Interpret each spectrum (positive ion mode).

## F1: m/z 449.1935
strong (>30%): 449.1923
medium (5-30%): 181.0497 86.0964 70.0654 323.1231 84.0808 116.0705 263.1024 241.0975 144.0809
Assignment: Small ions: 144.0809 C10H10N+, 116.0705 C5H10NO2+, 86.0964 C5H12N+, 84.0808 C5H10N+, 70.0654 C4H8N+. Commonly read as 86.0964 (leucine or isoleucine immonium), 84.0808 (lysine or pipecolate immonium), 70.0654 (proline immonium), though other structures fit. Elutes at 79 s.

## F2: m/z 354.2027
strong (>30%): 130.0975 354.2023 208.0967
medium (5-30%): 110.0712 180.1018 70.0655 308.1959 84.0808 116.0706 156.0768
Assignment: Likely formula C17H27N3O5 ([M+H]+, ion C17H28N3O5+). Confidence 0.71. Elutes at 79 s.
Peak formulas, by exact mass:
- m/z 354.2023 C17H28N3O5+ (precursor)
- m/z 308.1959 C16H26N3O3+ (loss of CH2O2)
- m/z 208.0967 C11H14NO3+
- m/z 180.1018 C10H14NO2+
- m/z 156.0768 C6H10N3O2+
- m/z 130.0975 C5H12N3O+
- m/z 116.0706 C5H10NO2+
- m/z 110.0712 C5H8N3+
- m/z 84.0808 C5H10N+
- m/z 70.0655 C4H8N+

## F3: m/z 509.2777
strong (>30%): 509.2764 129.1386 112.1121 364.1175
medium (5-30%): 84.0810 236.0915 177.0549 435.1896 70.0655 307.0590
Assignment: Likely formula C28H36N4O5 ([M+H]+, ion C28H37N4O5+). A better scan would help confirm this. Confidence 0.86. Elutes at 80 s.
Peak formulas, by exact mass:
- m/z 509.2764 C28H37N4O5+ (precursor)
- m/z 435.1896 C25H27N2O5+ (loss of C3H10N2)
- m/z 364.1175 C21H18NO5+
- m/z 307.0590 C18H11O5+
- m/z 236.0915 C12H14NO4+
- m/z 177.0549 C10H9O3+
- m/z 129.1386 C7H17N2+
- m/z 112.1121 C7H14N+
- m/z 84.0810 C5H10N+
- m/z 70.0655 C4H8N+

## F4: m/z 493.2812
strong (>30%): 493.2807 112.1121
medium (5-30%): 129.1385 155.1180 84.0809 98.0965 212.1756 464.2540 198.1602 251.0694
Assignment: Tentatively O=C1C2c3cc(ccc3OC2c2ccc(O)cc2)C2CC(O)=NCCCN1CCCCNCCCN2 or a related isomer (C28H36N4O4, [M+H]+). Class: 2-arylbenzofuran flavonoids. Confidence 0.52. Elutes at 80 s.
Candidates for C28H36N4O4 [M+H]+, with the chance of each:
- O=C1C2c3cc(ccc3OC2c2ccc(O)cc2)C2CC(O)=NCCCN1CCCCNCCCN2: 42%
- O=C1CC2NCCCNCCCCN(CCCN1)C(=O)C1c3c(cccc32)OC1c1ccc(O)cc1: 13%
- O=C1CC2NCCCNCCCCN(CCCN1)C(=O)C=Cc1ccc(O)c(c1)Oc1ccc2cc1: 6%
- other: 39%
Peak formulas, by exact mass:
- m/z 493.2807 C28H37N4O4+ (precursor)
- m/z 464.2540 C27H34N3O4+ (loss of CH3N)
- m/z 251.0694 C16H11O3+
- m/z 212.1756 C11H22N3O+
- m/z 198.1602 C10H20N3O+
- m/z 155.1180 C8H15N2O+
- m/z 129.1385 C7H17N2+
- m/z 112.1121 C7H14N+
- m/z 98.0965 C6H12N+
- m/z 84.0809 C5H10N+

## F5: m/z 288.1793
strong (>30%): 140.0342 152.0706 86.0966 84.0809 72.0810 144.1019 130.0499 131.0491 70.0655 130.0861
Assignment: Likely formula C14H25NO5 ([M+H]+, ion C14H26NO5+). Class: Carboxylic acids and derivatives. Confidence 0.87. Elutes at 80 s.
Peak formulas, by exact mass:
- m/z 152.0706 C8H10NO2+
- m/z 144.1019 C7H14NO2+
- m/z 140.0342 C6H6NO3+
- m/z 131.0491 C9H7O+
- m/z 130.0861 C6H12NO2+
- m/z 130.0499 C5H8NO3+
- m/z 86.0966 C5H12N+
- m/z 84.0809 C5H10N+
- m/z 72.0810 C4H10N+
- m/z 70.0655 C4H8N+

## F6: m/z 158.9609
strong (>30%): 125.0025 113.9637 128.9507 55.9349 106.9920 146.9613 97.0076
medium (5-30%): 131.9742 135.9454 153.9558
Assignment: Reads as inorganic or metal-containing ion. Confidence 0.80. Elutes at 80 s.

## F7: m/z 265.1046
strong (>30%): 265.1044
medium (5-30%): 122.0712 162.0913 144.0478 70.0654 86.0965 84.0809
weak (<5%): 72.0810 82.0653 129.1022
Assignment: Small ions: 129.1022 C6H13N2O+, 122.0712 C6H8N3+, 86.0965 C5H12N+, 84.0809 C5H10N+, 82.0653 C5H8N+, 72.0810 C4H10N+, 70.0654 C4H8N+. Commonly read as 86.0965 (leucine or isoleucine immonium), 84.0809 (lysine or pipecolate immonium), 70.0654 (proline immonium), though other structures fit. Elutes at 81 s.

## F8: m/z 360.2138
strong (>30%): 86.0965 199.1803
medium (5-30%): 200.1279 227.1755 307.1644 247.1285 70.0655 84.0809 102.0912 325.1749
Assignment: Tentatively Leu-Leu-Asp, CC(C)CC(N)C(=O)NC(CC(C)C)C(=O)NC(CC(=O)O)C(=O)O or a related isomer (C16H29N3O6, [M+H]+). Confidence 0.51. Elutes at 82 s.
Candidates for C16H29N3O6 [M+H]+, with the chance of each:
- Leu-Leu-Asp, CC(C)CC(N)C(=O)NC(CC(C)C)C(=O)NC(CC(=O)O)C(=O)O: 30%
- Leu-Ile-Asp, CCC(C)C(NC(=O)C(N)CC(C)C)C(=O)NC(CC(=O)O)C(=O)O: 7%
- Ile-Leu-Asp, CCC(C)C(N)C(=O)NC(CC(C)C)C(=O)NC(CC(=O)O)C(=O)O: 5%
- Ile-Ile-Asp, CCC(C)C(N)C(=O)NC(C(=O)NC(CC(=O)O)C(=O)O)C(C)CC: 5%
- other: 53%
Peak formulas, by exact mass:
- m/z 325.1749 C16H25N2O5+ (loss of H2O + NH3)
- m/z 307.1644 C16H23N2O4+ (loss of 2 H2O + NH3)
- m/z 247.1285 C10H19N2O5+
- m/z 227.1755 C12H23N2O2+
- m/z 200.1279 C10H18NO3+
- m/z 199.1803 C11H23N2O+
- m/z 102.0912 C5H12NO+
- m/z 86.0965 C5H12N+
- m/z 84.0809 C5H10N+
- m/z 70.0655 C4H8N+

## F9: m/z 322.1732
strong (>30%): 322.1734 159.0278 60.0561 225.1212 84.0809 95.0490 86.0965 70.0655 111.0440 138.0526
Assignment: Likely formula C14H25N3O4 ([M+Na]+, ion C14H25N3NaO4+). A better scan would help confirm this. Confidence 0.90. Elutes at 82 s.
Peak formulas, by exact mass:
- m/z 322.1734 C14H25N3NaO4+ (precursor)
- m/z 225.1212 C9H18N2NaO3+ (loss of C5H7NO)
- m/z 159.0278 C4H5N3O4+•
- m/z 138.0526 C5H9NNaO2+
- m/z 111.0440 C6H7O2+
- m/z 95.0490 C6H7O+
- m/z 86.0965 C5H12N+
- m/z 84.0809 C5H10N+
- m/z 70.0655 C4H8N+

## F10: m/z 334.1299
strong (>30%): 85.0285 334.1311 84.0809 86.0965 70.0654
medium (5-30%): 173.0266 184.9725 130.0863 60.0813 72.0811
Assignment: Ion formula probably C14H24NO6S+. Confidence 0.70. Elutes at 83 s.
Peak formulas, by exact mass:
- m/z 334.1311 C14H24NO6S+ (precursor)
- m/z 173.0266 C7H9O3S+
- m/z 130.0863 C6H12NO2+
- m/z 86.0965 C5H12N+
- m/z 85.0285 C4H5O2+
- m/z 84.0809 C5H10N+
- m/z 72.0811 C4H10N+
- m/z 70.0654 C4H8N+
- m/z 60.0813 C3H10N+

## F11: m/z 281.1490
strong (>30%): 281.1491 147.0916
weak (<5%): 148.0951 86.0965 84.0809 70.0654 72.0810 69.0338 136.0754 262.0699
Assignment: Ion formula probably C14H21N2O4+. Confidence 0.77. Elutes at 83 s.
Peak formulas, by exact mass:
- m/z 281.1491 C14H21N2O4+ (precursor)
- m/z 147.0916 C9H11N2+
- m/z 86.0965 C5H12N+
- m/z 84.0809 C5H10N+

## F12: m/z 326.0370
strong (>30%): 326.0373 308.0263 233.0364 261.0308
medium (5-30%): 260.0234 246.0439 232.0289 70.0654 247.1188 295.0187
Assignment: [M+H]+ of C11H11N5O3S2, probably Urothion, CSc1c(C(O)CO)sc2nc3nc(N)[nH]c(=O)c3nc12. Class: Pteridines and derivatives. Confidence 0.77. Elutes at 84 s.
Candidates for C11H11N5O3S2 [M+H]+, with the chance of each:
- Urothion, CSc1c(C(O)CO)sc2nc3nc(N)[nH]c(=O)c3nc12: 77%
- other: 23%
Peak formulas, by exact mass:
- m/z 326.0373 C11H12N5O3S2+ (precursor)
- m/z 308.0263 C11H10N5O2S2+ (loss of H2O)
- m/z 295.0187 C10H9N5O2S2+•
- m/z 261.0308 C10H7N5O2S+•
- m/z 260.0234 C10H6N5O2S+ (loss of CH6OS)
- m/z 246.0439 C10H8N5OS+ (loss of CH4O2S)
- m/z 233.0364 C9H7N5OS+•
- m/z 232.0289 C9H6N5OS+ (loss of C2H6O2S)
- m/z 70.0654 C4H8N+

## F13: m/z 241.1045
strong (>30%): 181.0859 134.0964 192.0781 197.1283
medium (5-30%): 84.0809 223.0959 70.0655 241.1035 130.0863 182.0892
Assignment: Small ions: 134.0964 C9H12N+, 130.0863 C6H12NO2+, 84.0809 C5H10N+, 70.0655 C4H8N+. Commonly read as 84.0809 (lysine or pipecolate immonium), 70.0655 (proline immonium), though other structures fit. Elutes at 84 s.

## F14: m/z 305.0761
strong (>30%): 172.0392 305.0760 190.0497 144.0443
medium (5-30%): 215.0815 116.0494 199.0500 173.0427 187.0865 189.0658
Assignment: Tentatively 2-(2-oxo-1,2-dihydroquinoline-4-carboxamido)succinic acid, O=C(O)CC(NC(=O)c1cc(O)nc2ccccc12)C(=O)O or a related isomer (C14H12N2O6, [M+H]+). Class: Carboxylic acids and derivatives. Confidence 0.51. Elutes at 85 s.
Candidates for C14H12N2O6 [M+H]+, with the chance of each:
- 2-(2-oxo-1,2-dihydroquinoline-4-carboxamido)succinic acid, O=C(O)CC(NC(=O)c1cc(O)nc2ccccc12)C(=O)O: 30%
- other: 70%
Peak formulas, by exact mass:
- m/z 305.0760 C14H13N2O6+ (precursor)
- m/z 215.0815 C12H11N2O2+ (loss of C2H2O4)
- m/z 199.0500 C11H7N2O2+
- m/z 190.0497 C10H8NO3+
- m/z 189.0658 C10H9N2O2+
- m/z 187.0865 C11H11N2O+
- m/z 172.0392 C10H6NO2+
- m/z 144.0443 C9H6NO+
- m/z 116.0494 C8H6N+

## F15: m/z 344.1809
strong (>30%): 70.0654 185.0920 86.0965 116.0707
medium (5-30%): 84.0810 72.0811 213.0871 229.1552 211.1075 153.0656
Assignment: Tentatively Asp-Pro-Ile, CCC(C)C(NC(=O)C1CCCN1C(=O)C(N)CC(=O)O)C(=O)O or a related isomer (C15H25N3O6, [M+H]+). Confidence 0.51. Elutes at 85 s.
Candidates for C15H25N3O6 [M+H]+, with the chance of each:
- Asp-Pro-Ile, CCC(C)C(NC(=O)C1CCCN1C(=O)C(N)CC(=O)O)C(=O)O: 25%
- Asp-Pro-Leu, CC(C)CC(NC(=O)C1CCCN1C(=O)C(N)CC(=O)O)C(=O)O: 5%
- Asp-Ile-Pro, CCC(C)C(NC(=O)C(N)CC(=O)O)C(=O)N1CCCC1C(=O)O: 4%
- Pro-Asp-Ile, CCC(C)C(NC(=O)C(CC(=O)O)NC(=O)C1CCCN1)C(=O)O: 3%
- other: 63%
Peak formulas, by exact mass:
- m/z 229.1552 C11H21N2O3+
- m/z 213.0871 C9H13N2O4+
- m/z 211.1075 C10H15N2O3+
- m/z 185.0920 C8H13N2O3+
- m/z 153.0656 C7H9N2O2+
- m/z 116.0707 C5H10NO2+
- m/z 86.0965 C5H12N+
- m/z 84.0810 C5H10N+
- m/z 72.0811 C4H10N+
- m/z 70.0654 C4H8N+

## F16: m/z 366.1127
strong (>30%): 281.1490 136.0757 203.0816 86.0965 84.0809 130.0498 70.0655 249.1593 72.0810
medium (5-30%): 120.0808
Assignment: Small ions: 136.0757 C8H10NO+, 130.0498 C5H8NO3+, 120.0808 C8H10N+, 86.0965 C5H12N+, 84.0809 C5H10N+, 72.0810 C4H10N+, 70.0655 C4H8N+. Commonly read as 136.0757 (tyrosine immonium), 120.0808 (phenylalanine immonium), 84.0809 (lysine or pipecolate immonium), though other structures fit. Elutes at 85 s.

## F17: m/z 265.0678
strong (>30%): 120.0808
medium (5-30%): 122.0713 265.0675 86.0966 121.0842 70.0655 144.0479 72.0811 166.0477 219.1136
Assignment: Small ions: 86.0966 C5H12N+. Elutes at 86 s.

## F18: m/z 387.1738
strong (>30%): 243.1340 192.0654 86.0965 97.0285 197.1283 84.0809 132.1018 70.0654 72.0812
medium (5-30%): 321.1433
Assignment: Small ions: 97.0285 C5H5O2+, 86.0965 C5H12N+, 84.0809 C5H10N+, 72.0812 C4H10N+, 70.0654 C4H8N+. Commonly read as 86.0965 (leucine or isoleucine immonium), 84.0809 (lysine or pipecolate immonium), 70.0654 (proline immonium), though other structures fit. Elutes at 86 s.

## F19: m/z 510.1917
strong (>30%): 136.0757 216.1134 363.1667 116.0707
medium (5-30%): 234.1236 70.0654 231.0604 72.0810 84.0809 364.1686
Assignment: Small ions: 136.0757 C8H10NO+, 116.0707 C5H10NO2+, 84.0809 C5H10N+, 72.0810 C4H10N+, 70.0654 C4H8N+. Commonly read as 136.0757 (tyrosine immonium), 70.0654 (proline immonium), though other structures fit. Elutes at 86 s.

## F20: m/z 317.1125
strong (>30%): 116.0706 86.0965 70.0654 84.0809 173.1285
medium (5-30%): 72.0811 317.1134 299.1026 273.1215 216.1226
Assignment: Tentatively Glutamylphenylalanine, NC(CCC(=O)NC(Cc1ccccc1)C(=O)O)C(=O)O or a related isomer (C14H18N2O5, [M+Na]+). A better scan would help confirm this. Confidence 0.66. Elutes at 87 s.
Candidates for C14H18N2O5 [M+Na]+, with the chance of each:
- Glutamylphenylalanine, NC(CCC(=O)NC(Cc1ccccc1)C(=O)O)C(=O)O: 41%
- other: 59%
Peak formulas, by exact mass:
- m/z 317.1134 C14H18N2NaO5+ (precursor)
- m/z 273.1215 C13H18N2NaO3+ (loss of CO2)
- m/z 116.0706 C5H10NO2+
- m/z 86.0965 C5H12N+
- m/z 84.0809 C5H10N+
- m/z 72.0811 C4H10N+
- m/z 70.0654 C4H8N+

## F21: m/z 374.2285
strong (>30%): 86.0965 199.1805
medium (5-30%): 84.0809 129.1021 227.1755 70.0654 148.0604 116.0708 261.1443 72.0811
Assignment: Tentatively Ile-Ile-Glu, CCC(C)C(N)C(=O)NC(C(=O)NC(CCC(=O)O)C(=O)O)C(C)CC or a related isomer (C17H31N3O6, [M+H]+). Confidence 0.51. Elutes at 89 s.
Candidates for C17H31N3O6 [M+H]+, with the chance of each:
- Ile-Ile-Glu, CCC(C)C(N)C(=O)NC(C(=O)NC(CCC(=O)O)C(=O)O)C(C)CC: 16%
- Leu-Leu-Glu, CC(C)CC(N)C(=O)NC(CC(C)C)C(=O)NC(CCC(=O)O)C(=O)O: 10%
- Ile-Leu-Glu, CCC(C)C(N)C(=O)NC(CC(C)C)C(=O)NC(CCC(=O)O)C(=O)O: 7%
- Leu-Ile-Glu, CCC(C)C(NC(=O)C(N)CC(C)C)C(=O)NC(CCC(=O)O)C(=O)O: 5%
- other: 62%
Peak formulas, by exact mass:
- m/z 261.1443 C11H21N2O5+
- m/z 227.1755 C12H23N2O2+
- m/z 199.1805 C11H23N2O+
- m/z 148.0604 C5H10NO4+
- m/z 129.1021 C6H13N2O+
- m/z 116.0708 C5H10NO2+
- m/z 86.0965 C5H12N+
- m/z 84.0809 C5H10N+
- m/z 72.0811 C4H10N+
- m/z 70.0654 C4H8N+

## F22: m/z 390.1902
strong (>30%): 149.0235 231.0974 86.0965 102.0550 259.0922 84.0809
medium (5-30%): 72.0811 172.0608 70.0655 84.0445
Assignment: Ion formula probably C21H28NO6+. A better scan would help confirm this. Confidence 0.83. Elutes at 90 s.
Peak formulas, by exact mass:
- m/z 172.0608 C7H10NO4+
- m/z 149.0235 C8H5O3+
- m/z 102.0550 C4H8NO2+
- m/z 86.0965 C5H12N+
- m/z 84.0809 C5H10N+
- m/z 84.0445 C4H6NO+
- m/z 72.0811 C4H10N+
- m/z 70.0655 C4H8N+

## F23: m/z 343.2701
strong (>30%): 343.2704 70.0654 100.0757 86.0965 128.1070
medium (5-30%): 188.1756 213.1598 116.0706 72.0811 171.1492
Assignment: Likely formula C17H34N4O3 ([M+H]+, ion C17H35N4O3+). Confidence 0.78. Elutes at 90 s.
Peak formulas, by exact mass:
- m/z 343.2704 C17H35N4O3+ (precursor)
- m/z 213.1598 C11H21N2O2+
- m/z 188.1756 C9H22N3O+
- m/z 171.1492 C9H19N2O+
- m/z 128.1070 C7H14NO+
- m/z 116.0706 C5H10NO2+
- m/z 100.0757 C5H10NO+
- m/z 86.0965 C5H12N+
- m/z 72.0811 C4H10N+
- m/z 70.0654 C4H8N+

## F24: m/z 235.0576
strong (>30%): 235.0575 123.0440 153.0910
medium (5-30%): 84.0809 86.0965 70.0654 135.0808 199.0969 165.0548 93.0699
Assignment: Small ions: 135.0808 C9H11O+, 93.0699 C7H9+, 86.0965 C5H12N+, 84.0809 C5H10N+, 70.0654 C4H8N+. Commonly read as 86.0965 (leucine or isoleucine immonium), 84.0809 (lysine or pipecolate immonium), 70.0654 (proline immonium), though other structures fit. Elutes at 91 s.

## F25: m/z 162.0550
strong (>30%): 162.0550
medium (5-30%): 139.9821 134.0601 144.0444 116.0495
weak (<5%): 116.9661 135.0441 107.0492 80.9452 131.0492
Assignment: Likely formula C9H7NO2 ([M+H]+, ion C9H8NO2+). Confidence 0.81. Elutes at 91 s.
Candidates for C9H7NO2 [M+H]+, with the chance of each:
- 2,4-Quinolinediol, Oc1cc(O)c2ccccc2n1: 13%
- 2,3-dihydroisoquinoline-1,4-dione, O=C1CNC(=O)c2ccccc21: 4%
- quinoline-2,6-diol, Oc1ccc2nc(O)ccc2c1: 3%
- 1,2-dihydroisoquinoline-3,4-dione, O=C1NCc2ccccc2C1=O: 3%
- other: 77%
Peak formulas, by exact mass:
- m/z 162.0550 C9H8NO2+ (precursor)
- m/z 144.0444 C9H6NO+ (loss of H2O)
- m/z 135.0441 C8H7O2+ (loss of HCN)
- m/z 134.0601 C8H8NO+ (loss of CO)
- m/z 116.0495 C8H6N+ (loss of CH2O2)
- m/z 107.0492 C7H7O+ (loss of C2HNO)

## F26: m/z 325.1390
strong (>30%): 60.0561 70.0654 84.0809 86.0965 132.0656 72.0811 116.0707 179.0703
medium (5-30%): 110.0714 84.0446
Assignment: Likely formula C15H20N2O6 ([M+H]+, ion C15H21N2O6+). Class: Carboxylic acids and derivatives. A better scan would help confirm this. Confidence 0.87. Elutes at 91 s.
Candidates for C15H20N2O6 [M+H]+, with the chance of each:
- COC(=O)C(Cc1ccc(O)cc1)NC(=O)CCC(N)C(=O)O (in silico): 16%
- other: 84%
Peak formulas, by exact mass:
- m/z 179.0703 C10H11O3+
- m/z 132.0656 C5H10NO3+
- m/z 116.0707 C5H10NO2+
- m/z 86.0965 C5H12N+
- m/z 84.0809 C5H10N+
- m/z 84.0446 C4H6NO+
- m/z 72.0811 C4H10N+
- m/z 70.0654 C4H8N+

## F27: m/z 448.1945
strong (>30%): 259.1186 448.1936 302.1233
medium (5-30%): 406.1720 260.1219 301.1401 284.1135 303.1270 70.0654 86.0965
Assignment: Tentatively NC1=NC2NCC(CNc3ccc(C(=O)NC(CCC(=O)O)C(=O)O)cc3)NC2C(=O)N1 (C19H25N7O6, [M+H]+). Confidence 0.57. Elutes at 93 s.
Candidates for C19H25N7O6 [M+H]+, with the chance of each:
- NC1=NC2NCC(CNc3ccc(C(=O)NC(CCC(=O)O)C(=O)O)cc3)NC2C(=O)N1: 57%
- other: 43%
Peak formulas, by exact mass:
- m/z 448.1936 C19H26N7O6+ (precursor)
- m/z 406.1720 C18H24N5O6+ (loss of CH2N2)
- m/z 302.1233 C14H16N5O3+
- m/z 86.0965 C5H12N+
- m/z 70.0654 C4H8N+

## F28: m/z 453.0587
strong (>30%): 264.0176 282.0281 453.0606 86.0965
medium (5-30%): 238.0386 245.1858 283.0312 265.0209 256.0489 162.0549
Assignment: Small ions: 86.0965 C5H12N+. Commonly read as 86.0965 (leucine or isoleucine immonium), though other structures fit. Tentative formulas, best first: C18H17N2O10S+ 0.12. Elutes at 94 s.

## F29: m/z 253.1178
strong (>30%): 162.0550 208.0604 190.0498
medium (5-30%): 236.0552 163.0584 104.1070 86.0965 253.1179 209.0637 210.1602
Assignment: Likely formula C12H13NO4 ([M+NH4]+, ion C12H17N2O4+). Confidence 0.85. Elutes at 95 s.
Peak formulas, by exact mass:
- m/z 253.1179 C12H17N2O4+ (precursor)
- m/z 208.0604 C10H10NO4+ (loss of C2H7N)
- m/z 190.0498 C10H8NO3+ (loss of C2H9NO)
- m/z 162.0550 C9H8NO2+ (loss of C3H9NO2)
- m/z 86.0965 C5H12N+

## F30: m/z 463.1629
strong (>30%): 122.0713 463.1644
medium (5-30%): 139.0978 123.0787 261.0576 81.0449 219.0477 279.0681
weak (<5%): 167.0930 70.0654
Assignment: Small ions: 139.0978 C6H11N4+, 81.0449 C4H5N2+. Elutes at 95 s.

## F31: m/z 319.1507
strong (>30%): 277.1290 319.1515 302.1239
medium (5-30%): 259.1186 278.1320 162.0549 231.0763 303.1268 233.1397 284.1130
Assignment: Ion formula probably C14H19N6O3+. A better scan would help confirm this. Confidence 0.75. Elutes at 96 s.
Peak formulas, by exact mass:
- m/z 319.1515 C14H19N6O3+ (precursor)
- m/z 302.1239 C14H16N5O3+ (loss of NH3)
- m/z 284.1130 C14H14N5O2+ (loss of H2O + NH3)
- m/z 277.1290 C13H17N4O3+ (loss of CH2N2)
- m/z 259.1186 C13H15N4O2+ (loss of CH4N2O)
- m/z 233.1397 C12H17N4O+ (loss of C2H2N2O2)
- m/z 231.0763 C12H11N2O3+ (loss of C2H8N4)
- m/z 162.0549 C9H8NO2+

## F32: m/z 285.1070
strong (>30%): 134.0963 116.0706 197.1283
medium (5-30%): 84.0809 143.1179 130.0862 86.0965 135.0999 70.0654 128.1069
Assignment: Tentative formulas, best first: C12H17N2O6+ 0.71. If right, neutral C12H16N2O6, [M+H]+. Under C12H17N2O6+: assigned ions: 197.1283 C10H17N2O2+, 134.0963 C9H12N+, 130.0862 C6H12NO2+, 128.1069 C7H14NO+, 116.0706 C5H10NO2+, 86.0965 C5H12N+, 84.0809 C5H10N+, 70.0654 C4H8N+. Elutes at 98 s.

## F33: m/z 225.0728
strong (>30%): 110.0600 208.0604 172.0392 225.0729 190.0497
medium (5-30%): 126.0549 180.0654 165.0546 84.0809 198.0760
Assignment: Unknown. Elutes at 98 s.

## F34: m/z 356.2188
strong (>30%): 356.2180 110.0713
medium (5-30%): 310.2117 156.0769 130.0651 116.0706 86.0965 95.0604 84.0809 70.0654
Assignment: Likely formula C17H29N3O5 ([M+H]+, ion C17H30N3O5+). A better scan would help confirm this. Confidence 0.70. Elutes at 98 s.
Peak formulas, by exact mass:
- m/z 356.2180 C17H30N3O5+ (precursor)
- m/z 310.2117 C16H28N3O3+ (loss of CH2O2)
- m/z 156.0769 C6H10N3O2+
- m/z 130.0651 C9H8N+
- m/z 116.0706 C5H10NO2+
- m/z 110.0713 C5H8N3+
- m/z 95.0604 C5H7N2+
- m/z 86.0965 C5H12N+
- m/z 84.0809 C5H10N+
- m/z 70.0654 C4H8N+

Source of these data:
Organism or sample type: Mus musculus
Acquired on: Q Exactive
Preparation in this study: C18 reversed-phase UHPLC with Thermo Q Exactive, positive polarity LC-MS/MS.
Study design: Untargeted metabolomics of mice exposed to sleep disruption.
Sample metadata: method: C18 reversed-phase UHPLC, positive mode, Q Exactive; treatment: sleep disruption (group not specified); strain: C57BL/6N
Project: ONR MouseStudy
